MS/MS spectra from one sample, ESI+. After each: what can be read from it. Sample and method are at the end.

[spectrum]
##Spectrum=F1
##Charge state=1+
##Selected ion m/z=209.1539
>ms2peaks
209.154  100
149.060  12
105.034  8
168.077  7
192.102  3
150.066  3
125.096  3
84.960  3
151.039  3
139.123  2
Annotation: Tentative composition C13H21O2+. This ion alone may not settle the call. Elutes at 4.8 min.

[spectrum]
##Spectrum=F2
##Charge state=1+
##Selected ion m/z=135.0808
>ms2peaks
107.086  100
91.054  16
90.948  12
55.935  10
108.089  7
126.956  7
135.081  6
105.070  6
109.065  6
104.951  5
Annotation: Likely formula C9H10O ([M+H]+, ion C9H11O+). Estimated probability 0.85. Elutes at 4.6 min.
Chance of each structure for C9H10O [M+H]+: 3,4-Dimethylbenzaldehyde, Cc1ccc(C=O)cc1C, p=15%; 2,4-Dimethylbenzaldehyde, Cc1ccc(C=O)c(C)c1, p=7%; 3,5-Dimethylbenzaldehyde, Cc1cc(C)cc(C=O)c1, p=4%; not listed, p=74%
Assigned peaks: m/z 135.081 C9H11O+ (precursor); m/z 109.065 C7H9O+ (loss of C2H2); m/z 107.086 C8H11+ (loss of CO); m/z 105.070 C8H9+ (loss of CH2O); m/z 91.054 C7H7+ (loss of C2H4O)

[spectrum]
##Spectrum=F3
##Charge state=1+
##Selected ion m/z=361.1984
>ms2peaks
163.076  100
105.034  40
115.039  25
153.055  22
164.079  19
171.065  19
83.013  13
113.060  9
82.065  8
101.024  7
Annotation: By mass alone: 171.065 C8H11O4+, 153.055 C8H9O3+, 115.039 C5H7O3+, 113.060 C6H9O2+, 101.024 C4H5O3+, 83.013 C4H3O2+, 82.065 C5H8N+. Formula candidates: C16H29N2O7+ 0.09. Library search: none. Elutes at 5.0 min.

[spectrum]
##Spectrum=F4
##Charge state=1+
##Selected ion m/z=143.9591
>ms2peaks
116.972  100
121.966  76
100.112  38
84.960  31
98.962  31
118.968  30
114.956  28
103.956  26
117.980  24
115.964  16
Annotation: Reads as inorganic or metal-containing ion. Estimated probability 0.80. Elutes at 4.8 min.

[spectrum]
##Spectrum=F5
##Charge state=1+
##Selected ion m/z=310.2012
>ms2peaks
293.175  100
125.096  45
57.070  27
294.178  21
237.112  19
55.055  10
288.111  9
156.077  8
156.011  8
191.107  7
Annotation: Tentative composition C17H28NO4+. This ion alone may not settle the call. Estimated probability 0.81. Elutes at 4.9 min.
Assigned peaks: m/z 293.175 C17H25O4+ (loss of NH3); m/z 237.112 C13H17O4+ (loss of C4H11N); m/z 191.107 C12H15O2+; m/z 125.096 C8H13O+; m/z 57.070 C4H9+; m/z 55.055 C4H7+

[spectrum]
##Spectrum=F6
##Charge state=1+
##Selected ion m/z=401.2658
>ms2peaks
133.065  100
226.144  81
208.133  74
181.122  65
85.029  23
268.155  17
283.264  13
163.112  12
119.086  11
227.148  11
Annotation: Tentative composition C23H38NaO4+. The call may need more than this one scan. Estimated probability 0.58. Elutes at 5.0 min.
Chance of each structure for C23H38O4 [M+Na]+: Persenone A, CCCCCC=CCC=CCCCCCC=CC(=O)CC(O)COC(C)=O, p=6%; CCC=CC=CC=CCCCCCCCCC1(C)CC(C)(CC(=O)O)OO1, p=5%; not listed, p=89%
Assigned peaks: m/z 283.264 C18H35O2+; m/z 181.122 C11H17O2+; m/z 163.112 C11H15O+; m/z 133.065 C9H9O+; m/z 119.086 C9H11+; m/z 85.029 C4H5O2+

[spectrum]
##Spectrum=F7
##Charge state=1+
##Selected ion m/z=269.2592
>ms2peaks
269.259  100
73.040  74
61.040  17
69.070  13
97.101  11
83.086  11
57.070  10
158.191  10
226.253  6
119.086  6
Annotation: Likely formula C16H32N2O ([M+H]+, ion C16H33N2O+). Estimated probability 0.79. Elutes at 4.5 min.
Assigned peaks: m/z 269.259 C16H33N2O+ (precursor); m/z 226.253 C15H32N+ (loss of HNCO); m/z 158.191 C10H24N+; m/z 119.086 C9H11+; m/z 97.101 C7H13+; m/z 83.086 C6H11+; m/z 73.040 C2H5N2O+; m/z 69.070 C5H9+; m/z 57.070 C4H9+

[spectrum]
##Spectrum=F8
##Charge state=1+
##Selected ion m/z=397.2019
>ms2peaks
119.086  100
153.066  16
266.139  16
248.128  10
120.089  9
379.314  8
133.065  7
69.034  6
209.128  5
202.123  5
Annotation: Tentative composition C24H29O5+. This ion alone may not settle the call. Estimated probability 0.69. Elutes at 4.6 min.
Assigned peaks: m/z 133.065 C9H9O+; m/z 119.086 C9H11+; m/z 69.034 C4H5O+

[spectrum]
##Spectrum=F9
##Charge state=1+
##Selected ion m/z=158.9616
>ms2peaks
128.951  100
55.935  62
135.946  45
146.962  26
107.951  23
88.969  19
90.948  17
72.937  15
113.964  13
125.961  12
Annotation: Reads as inorganic or metal-containing ion. Estimated probability 0.80. Elutes at 4.7 min.

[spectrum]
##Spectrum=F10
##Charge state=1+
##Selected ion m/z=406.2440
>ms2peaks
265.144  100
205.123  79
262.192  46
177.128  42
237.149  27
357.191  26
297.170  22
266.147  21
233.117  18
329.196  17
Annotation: Likely formula C19H32O8 ([M+NH4]+, ion C19H36NO8+). Elutes at 4.6 min.

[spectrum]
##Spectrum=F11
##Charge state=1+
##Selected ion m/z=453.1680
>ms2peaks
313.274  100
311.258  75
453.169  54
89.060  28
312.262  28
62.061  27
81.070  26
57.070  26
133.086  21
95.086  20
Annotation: By mass alone: 133.086 C6H13O3+, 95.086 C7H11+, 89.060 C4H9O2+, 81.070 C6H9+, 62.061 C2H8NO+, 57.070 C4H9+. Commonly read as 133.086 (polyethylene glycol unit), 89.060 (polyethylene glycol unit), though other structures fit. Formula: undetermined. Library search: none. Elutes at 4.6 min.

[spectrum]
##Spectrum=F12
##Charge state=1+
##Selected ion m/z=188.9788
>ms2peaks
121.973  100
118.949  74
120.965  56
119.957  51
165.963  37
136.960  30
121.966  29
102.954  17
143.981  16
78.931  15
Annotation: Reads as inorganic or metal-containing ion. Estimated probability 0.80. Elutes at 4.8 min.

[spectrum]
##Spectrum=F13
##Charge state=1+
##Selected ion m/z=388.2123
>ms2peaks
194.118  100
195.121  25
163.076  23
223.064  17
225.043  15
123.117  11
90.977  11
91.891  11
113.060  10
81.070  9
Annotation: Tentative composition C22H30NO5+. The call may need more than this one scan. Estimated probability 0.53. Elutes at 4.9 min.
Assigned peaks: m/z 194.118 C11H16NO2+; m/z 163.076 C10H11O2+; m/z 123.117 C9H15+; m/z 113.060 C6H9O2+; m/z 81.070 C6H9+

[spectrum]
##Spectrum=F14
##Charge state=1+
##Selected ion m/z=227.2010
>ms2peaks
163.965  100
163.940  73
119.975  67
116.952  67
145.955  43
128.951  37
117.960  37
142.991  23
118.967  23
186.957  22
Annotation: Likely formula C14H26O2 ([M+H]+, ion C14H27O2+). Much of the strong signal is not assigned to this ion. Elutes at 4.9 min.

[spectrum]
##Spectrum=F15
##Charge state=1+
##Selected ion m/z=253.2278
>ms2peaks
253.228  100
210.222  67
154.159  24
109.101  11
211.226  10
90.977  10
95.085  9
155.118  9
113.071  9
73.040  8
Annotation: Tentative composition C15H29N2O+. Estimated probability 0.68. Elutes at 5.0 min.
Assigned peaks: m/z 253.228 C15H29N2O+ (precursor); m/z 210.222 C14H28N+ (loss of HNCO); m/z 155.118 C8H15N2O+ (loss of C7H14); m/z 154.159 C10H20N+ (loss of C5H9NO); m/z 113.071 C5H9N2O+; m/z 109.101 C8H13+; m/z 95.085 C7H11+; m/z 73.040 C2H5N2O+

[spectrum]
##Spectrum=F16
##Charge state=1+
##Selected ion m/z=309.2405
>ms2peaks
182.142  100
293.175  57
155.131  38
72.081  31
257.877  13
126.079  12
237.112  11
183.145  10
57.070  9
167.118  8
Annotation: By mass alone: 72.081 C4H10N+, 57.070 C4H9+. Formula: undetermined. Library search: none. Elutes at 4.7 min.

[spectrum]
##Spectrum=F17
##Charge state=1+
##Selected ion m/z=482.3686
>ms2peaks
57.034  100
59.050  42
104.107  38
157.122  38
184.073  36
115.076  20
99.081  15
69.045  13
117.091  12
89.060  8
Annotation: Formula candidates: C24H52NO8+ 0.68. Assuming C24H52NO8+: peaks explained: 157.122 C9H17O2+, 117.091 C6H13O2+, 115.076 C6H11O2+, 99.081 C6H11O+, 89.060 C4H9O2+, 59.050 C3H7O+, 57.034 C3H5O+. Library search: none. Elutes at 4.7 min.

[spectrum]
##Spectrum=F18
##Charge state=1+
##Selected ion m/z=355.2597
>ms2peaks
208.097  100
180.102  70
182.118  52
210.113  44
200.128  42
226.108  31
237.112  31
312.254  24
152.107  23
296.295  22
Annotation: Tentative composition C19H35N2O4+. This ion alone may not settle the call. Estimated probability 0.88. Elutes at 5.0 min.
Assigned peaks: m/z 312.254 C18H34NO3+ (loss of HNCO); m/z 226.108 C11H16NO4+; m/z 210.113 C11H16NO3+; m/z 200.128 C10H18NO3+; m/z 182.118 C10H16NO2+; m/z 180.102 C10H14NO2+; m/z 152.107 C9H14NO+

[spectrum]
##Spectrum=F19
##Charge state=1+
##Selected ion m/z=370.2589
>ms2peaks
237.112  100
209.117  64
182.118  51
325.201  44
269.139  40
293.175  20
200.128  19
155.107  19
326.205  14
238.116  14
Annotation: Tentative composition C20H36NO5+. Estimated probability 0.76. Elutes at 5.0 min.
Assigned peaks: m/z 325.201 C18H29O5+ (loss of C2H7N); m/z 293.175 C17H25O4+ (loss of C3H11NO); m/z 269.139 C14H21O5+; m/z 209.117 C12H17O3+; m/z 200.128 C10H18NO3+; m/z 182.118 C10H16NO2+; m/z 155.107 C9H15O2+

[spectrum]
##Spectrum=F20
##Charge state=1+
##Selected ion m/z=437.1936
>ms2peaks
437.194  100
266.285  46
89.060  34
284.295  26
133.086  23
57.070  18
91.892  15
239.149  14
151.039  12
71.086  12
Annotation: Tentative composition C24H30NaO6+. This scan alone may not settle the call. Estimated probability 0.69. Elutes at 4.8 min.
Chance of each structure for C24H30O6 [M+Na]+: Eplerenone, COC(=O)C1CC2=CC(=O)CCC2(C)C23OC2CC2(C)C(CCC24CCC(=O)O4)C13, p=21%; not listed, p=79%
Assigned peaks: m/z 437.194 C24H30NaO6+ (precursor); m/z 239.149 C10H23O6+; m/z 151.039 C8H7O3+; m/z 71.086 C5H11+; m/z 57.070 C4H9+

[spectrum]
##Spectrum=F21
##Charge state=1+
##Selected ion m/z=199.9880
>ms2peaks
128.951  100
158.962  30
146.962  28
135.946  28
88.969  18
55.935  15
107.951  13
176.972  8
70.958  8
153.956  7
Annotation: Reads as inorganic or metal-containing ion. Estimated probability 0.80. Elutes at 4.7 min.

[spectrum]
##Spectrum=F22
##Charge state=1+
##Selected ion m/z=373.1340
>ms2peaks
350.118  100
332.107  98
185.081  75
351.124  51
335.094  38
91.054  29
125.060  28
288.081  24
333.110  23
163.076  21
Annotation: By mass alone: 125.060 C7H9O2+, 91.054 C7H7+. Commonly read as 91.054 (benzyl or tropylium), though other structures fit. Formula: undetermined. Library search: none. Elutes at 5.0 min.

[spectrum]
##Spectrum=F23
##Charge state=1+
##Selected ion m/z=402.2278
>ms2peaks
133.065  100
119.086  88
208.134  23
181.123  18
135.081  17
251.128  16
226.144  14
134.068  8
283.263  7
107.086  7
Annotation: Tentative composition C23H32NO5+. Estimated probability 0.59. Elutes at 5.0 min.
Assigned peaks: m/z 251.128 C14H19O4+; m/z 226.144 C12H20NO3+; m/z 208.134 C12H18NO2+; m/z 181.123 C11H17O2+; m/z 135.081 C9H11O+; m/z 133.065 C9H9O+; m/z 119.086 C9H11+; m/z 107.086 C8H11+

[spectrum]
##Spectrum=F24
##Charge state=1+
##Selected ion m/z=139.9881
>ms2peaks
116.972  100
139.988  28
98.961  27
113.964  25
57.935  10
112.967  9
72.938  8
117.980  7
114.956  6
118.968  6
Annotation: Reads as inorganic or metal-containing ion. Estimated probability 0.80. Elutes at 4.8 min.

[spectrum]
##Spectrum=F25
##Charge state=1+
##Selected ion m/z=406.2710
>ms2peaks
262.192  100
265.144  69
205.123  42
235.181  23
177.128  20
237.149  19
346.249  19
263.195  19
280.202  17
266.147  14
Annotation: Neutral losses: C2H4O2 to 346.249. Formula candidates: C22H36N3O4+ 0.15. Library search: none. Elutes at 4.6 min.

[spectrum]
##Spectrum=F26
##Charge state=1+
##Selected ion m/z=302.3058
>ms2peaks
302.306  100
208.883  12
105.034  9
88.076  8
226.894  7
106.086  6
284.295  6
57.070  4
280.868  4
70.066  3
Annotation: The ion is C18H40NO2+. Elutes at 4.5 min.

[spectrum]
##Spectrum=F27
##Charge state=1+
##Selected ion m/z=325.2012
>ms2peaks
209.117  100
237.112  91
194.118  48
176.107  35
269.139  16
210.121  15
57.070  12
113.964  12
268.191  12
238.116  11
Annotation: Likely formula C18H28O5 ([M+H]+, ion C18H29O5+). This scan alone may not settle the call. Estimated probability 0.77. Elutes at 4.9 min.
Assigned peaks: m/z 269.139 C14H21O5+ (loss of C4H8); m/z 237.112 C13H17O4+ (loss of C5H12O); m/z 209.117 C12H17O3+; m/z 57.070 C4H9+

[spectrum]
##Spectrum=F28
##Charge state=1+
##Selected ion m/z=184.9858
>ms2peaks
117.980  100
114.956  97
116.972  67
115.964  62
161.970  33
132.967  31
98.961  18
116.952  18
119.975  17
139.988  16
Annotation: Reads as inorganic or metal-containing ion. Estimated probability 0.80. Elutes at 4.6 min.

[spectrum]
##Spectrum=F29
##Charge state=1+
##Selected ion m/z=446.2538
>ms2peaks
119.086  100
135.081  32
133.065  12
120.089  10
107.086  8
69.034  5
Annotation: Likely formula C25H32O6 ([M+NH4]+, ion C25H36NO6+). Estimated probability 0.89. Elutes at 4.6 min.
Chance of each structure for C25H32O6 [M+NH4]+: Cc1ccc(C2OC(C(O)CO)C3OC(c4ccc(C)c(C)c4)OC(C)C3O2)cc1C, p=13%; Cc1ccc(C2OC3COC(c4ccc(C(C)C)cc4)OC3C(C(O)CO)O2)cc1C, p=9%; Cc1ccc(C2OCC3OC(c4ccc(C(C)C)cc4)OC(C(O)CO)C3O2)cc1C, p=5%; not listed, p=73%
Assigned peaks: m/z 135.081 C9H11O+; m/z 133.065 C9H9O+; m/z 119.086 C9H11+; m/z 107.086 C8H11+; m/z 69.034 C4H5O+

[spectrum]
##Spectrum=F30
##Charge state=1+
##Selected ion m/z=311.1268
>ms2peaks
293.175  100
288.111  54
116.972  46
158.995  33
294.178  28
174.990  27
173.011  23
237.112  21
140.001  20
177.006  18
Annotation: Formula: undetermined. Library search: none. Elutes at 4.9 min.

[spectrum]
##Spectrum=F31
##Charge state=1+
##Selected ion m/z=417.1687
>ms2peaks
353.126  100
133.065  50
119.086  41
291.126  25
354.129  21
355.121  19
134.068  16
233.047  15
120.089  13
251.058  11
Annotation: By mass alone: 119.086 C9H11+. Formula: undetermined. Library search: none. Elutes at 5.0 min.

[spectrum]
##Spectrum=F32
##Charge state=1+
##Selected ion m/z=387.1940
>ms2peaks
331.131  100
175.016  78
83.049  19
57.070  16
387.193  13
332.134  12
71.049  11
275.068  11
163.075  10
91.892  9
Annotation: Tentative composition C21H27N2O5+. Elutes at 4.5 min.

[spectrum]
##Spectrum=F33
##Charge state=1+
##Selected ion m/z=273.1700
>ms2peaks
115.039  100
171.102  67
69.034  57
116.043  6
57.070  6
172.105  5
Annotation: Tentatively dibutyl oxolane-2,5-dicarboxylate, CCCCOC(=O)C1CCC(C(=O)OCCCC)O1 (C14H24O5, [M+H]+). Estimated probability 0.55. Elutes at 4.9 min.
Chance of each structure for C14H24O5 [M+H]+: dibutyl oxolane-2,5-dicarboxylate, CCCCOC(=O)C1CCC(C(=O)OCCCC)O1, p=55%; bis(2-methylpropyl) oxolane-2,5-dicarboxylate, CC(C)COC(=O)C1CCC(C(=O)OCC(C)C)O1, p=6%; not listed, p=39%
Assigned peaks: m/z 171.102 C9H15O3+; m/z 115.039 C5H7O3+; m/z 69.034 C4H5O+; m/z 57.070 C4H9+

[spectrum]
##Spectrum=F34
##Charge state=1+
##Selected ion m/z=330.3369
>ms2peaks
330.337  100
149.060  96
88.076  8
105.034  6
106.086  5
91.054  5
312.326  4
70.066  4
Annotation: Likely formula C20H40O2 ([M+NH4]+, ion C20H44NO2+). Elutes at 5.0 min.

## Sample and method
Organism or sample type: Mus musculus
Acquired on: Q Exactive
Preparation in this study: Feces extracted with cold 50% methanol (10 uL per mg), bead homogenized. UHPLC Kinetex C18, water/acetonitrile with 0.1% formic acid, 10 min gradient, Q Exactive, positive ESI, DDA.
This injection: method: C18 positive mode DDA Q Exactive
Dataset: Maternal Infant Mouse Antibiotics
